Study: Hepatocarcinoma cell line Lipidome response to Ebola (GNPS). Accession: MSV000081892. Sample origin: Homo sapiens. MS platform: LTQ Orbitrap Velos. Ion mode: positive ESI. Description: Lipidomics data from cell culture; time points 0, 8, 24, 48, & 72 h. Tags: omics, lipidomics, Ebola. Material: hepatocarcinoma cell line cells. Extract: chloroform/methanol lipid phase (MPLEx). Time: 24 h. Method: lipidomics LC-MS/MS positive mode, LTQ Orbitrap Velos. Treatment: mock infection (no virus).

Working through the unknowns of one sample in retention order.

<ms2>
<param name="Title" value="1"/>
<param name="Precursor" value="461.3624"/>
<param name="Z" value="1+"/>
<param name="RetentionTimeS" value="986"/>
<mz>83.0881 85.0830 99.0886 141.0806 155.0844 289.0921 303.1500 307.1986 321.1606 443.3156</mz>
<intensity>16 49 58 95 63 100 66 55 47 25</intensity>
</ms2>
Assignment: Ion formula C29H49O4+; adduct and structure open. This scan alone may not settle the call. Much of the strong signal is not assigned to this ion.

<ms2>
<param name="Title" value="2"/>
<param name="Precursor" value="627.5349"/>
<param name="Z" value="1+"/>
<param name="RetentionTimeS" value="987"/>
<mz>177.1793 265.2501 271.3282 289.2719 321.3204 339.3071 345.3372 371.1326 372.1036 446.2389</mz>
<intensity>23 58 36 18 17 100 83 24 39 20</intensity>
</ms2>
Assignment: Best ion formula, uncertain: C41H71O4+. This scan alone may not settle the call.

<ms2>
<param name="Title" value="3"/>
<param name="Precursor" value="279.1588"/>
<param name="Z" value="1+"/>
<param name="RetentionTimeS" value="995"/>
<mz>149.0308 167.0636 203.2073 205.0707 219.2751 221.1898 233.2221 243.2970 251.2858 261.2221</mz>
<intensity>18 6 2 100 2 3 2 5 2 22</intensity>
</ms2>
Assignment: Ion formula C16H23O4+; adduct and structure open. This scan alone may not settle the call. Much of the strong signal is not assigned to this ion.

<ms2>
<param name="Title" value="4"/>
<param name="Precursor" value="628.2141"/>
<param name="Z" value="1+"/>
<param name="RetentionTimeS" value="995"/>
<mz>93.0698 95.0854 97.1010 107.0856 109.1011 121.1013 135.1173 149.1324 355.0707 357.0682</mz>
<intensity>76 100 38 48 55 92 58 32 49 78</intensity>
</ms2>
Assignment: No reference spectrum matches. No confident formula. By mass alone: 149.1324 C11H17+, 135.1173 C10H15+, 121.1013 C9H13+, 109.1011 C8H13+, 107.0856 C8H11+, 97.1010 C7H13+, 95.0854 C7H11+, 93.0698 C7H9+.

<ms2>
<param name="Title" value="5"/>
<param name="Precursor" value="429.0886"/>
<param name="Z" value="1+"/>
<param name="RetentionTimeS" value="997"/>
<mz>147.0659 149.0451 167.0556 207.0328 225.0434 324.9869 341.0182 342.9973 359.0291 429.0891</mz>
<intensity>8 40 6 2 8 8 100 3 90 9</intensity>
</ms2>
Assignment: Likely siloxane background ion.

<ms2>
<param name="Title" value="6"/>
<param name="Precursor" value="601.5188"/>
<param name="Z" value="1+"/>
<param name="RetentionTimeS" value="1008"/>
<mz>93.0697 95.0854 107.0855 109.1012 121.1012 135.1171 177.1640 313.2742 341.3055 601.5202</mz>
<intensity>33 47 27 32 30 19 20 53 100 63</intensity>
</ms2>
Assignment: Best ion formula, uncertain: C39H69O4+.

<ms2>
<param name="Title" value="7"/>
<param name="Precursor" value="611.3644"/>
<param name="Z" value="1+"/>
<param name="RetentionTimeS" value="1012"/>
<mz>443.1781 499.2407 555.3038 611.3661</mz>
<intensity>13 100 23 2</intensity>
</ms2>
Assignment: Fragments: 555.3038 C36H44O3P+, 499.2407 C32H36O3P+, 443.1781 C28H28O3P+. Best ion formula, uncertain: C40H52O3P+.
Possible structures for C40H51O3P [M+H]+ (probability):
  CC(C)(C)c1ccc(OP(Oc2ccc(-c3ccccc3)cc2)Oc2ccc(C(C)(C)C)cc2C(C)(C)C)c(C(C)(C)C)c1 (in silico) 0.10
  not listed 0.90

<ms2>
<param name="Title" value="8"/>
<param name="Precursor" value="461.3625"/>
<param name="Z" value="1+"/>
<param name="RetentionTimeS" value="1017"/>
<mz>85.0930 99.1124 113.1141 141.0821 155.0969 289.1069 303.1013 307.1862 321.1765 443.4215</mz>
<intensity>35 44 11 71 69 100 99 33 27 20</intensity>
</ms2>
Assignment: Best ion formula, uncertain: C29H49O4+. This scan alone may not settle the call. Much of the strong signal is not assigned to this ion.

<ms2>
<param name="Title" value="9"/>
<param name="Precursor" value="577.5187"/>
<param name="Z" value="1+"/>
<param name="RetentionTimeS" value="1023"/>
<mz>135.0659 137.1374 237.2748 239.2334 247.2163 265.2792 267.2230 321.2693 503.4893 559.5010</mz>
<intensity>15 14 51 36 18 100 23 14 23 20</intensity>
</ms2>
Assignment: Ion formula C37H69O4+; adduct and structure open. This scan alone may not settle the call.

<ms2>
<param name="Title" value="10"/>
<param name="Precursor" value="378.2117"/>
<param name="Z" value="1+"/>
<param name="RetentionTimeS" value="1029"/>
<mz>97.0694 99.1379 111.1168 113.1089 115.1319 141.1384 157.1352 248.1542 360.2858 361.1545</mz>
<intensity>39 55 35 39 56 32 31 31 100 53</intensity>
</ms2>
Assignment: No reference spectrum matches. No confident formula. By mass alone: 141.1384 C8H17N2+, 111.1168 C8H15+.

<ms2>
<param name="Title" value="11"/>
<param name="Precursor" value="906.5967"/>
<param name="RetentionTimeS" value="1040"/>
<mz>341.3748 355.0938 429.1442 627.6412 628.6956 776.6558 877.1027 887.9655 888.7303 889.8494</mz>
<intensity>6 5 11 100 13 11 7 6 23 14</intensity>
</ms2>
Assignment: Best ion formula, uncertain: C47H87NO13P+. The selected precursor is its M+2 isotope peak.

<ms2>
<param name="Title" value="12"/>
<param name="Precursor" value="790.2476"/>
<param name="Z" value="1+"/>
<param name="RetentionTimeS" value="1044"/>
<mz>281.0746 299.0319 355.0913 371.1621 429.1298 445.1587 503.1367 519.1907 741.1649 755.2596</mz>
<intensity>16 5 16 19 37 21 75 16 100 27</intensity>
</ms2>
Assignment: Likely siloxane background ion. This scan alone may not settle the call.

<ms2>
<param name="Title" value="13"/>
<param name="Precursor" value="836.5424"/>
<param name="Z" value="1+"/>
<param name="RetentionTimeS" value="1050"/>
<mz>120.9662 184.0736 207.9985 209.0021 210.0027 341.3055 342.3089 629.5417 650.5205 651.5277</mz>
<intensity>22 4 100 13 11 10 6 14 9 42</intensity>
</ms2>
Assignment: Ion formula C46H79NO10P+; adduct and structure open. Class: Glycerophospholipids. This scan alone may not settle the call.

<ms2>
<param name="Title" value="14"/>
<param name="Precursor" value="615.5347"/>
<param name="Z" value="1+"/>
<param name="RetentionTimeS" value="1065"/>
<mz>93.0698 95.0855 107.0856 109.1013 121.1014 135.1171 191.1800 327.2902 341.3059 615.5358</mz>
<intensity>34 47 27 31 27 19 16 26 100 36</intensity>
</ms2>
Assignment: Main product ions: 341.3059 C21H41O3+, 95.0855 C7H11+. Best ion formula, uncertain: C40H71O4+. Class: Glycerolipids.

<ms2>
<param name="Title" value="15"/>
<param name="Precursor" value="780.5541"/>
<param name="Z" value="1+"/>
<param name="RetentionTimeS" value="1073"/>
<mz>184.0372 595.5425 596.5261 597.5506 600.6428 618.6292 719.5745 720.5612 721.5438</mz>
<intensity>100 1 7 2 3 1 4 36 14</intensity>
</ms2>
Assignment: Peaks explained: 596.5261 C36H70NO5+, 184.0372 C4H11NO5P+. Likely the lipid PC 36:5 (C44H78NO8P, [M+H]+).
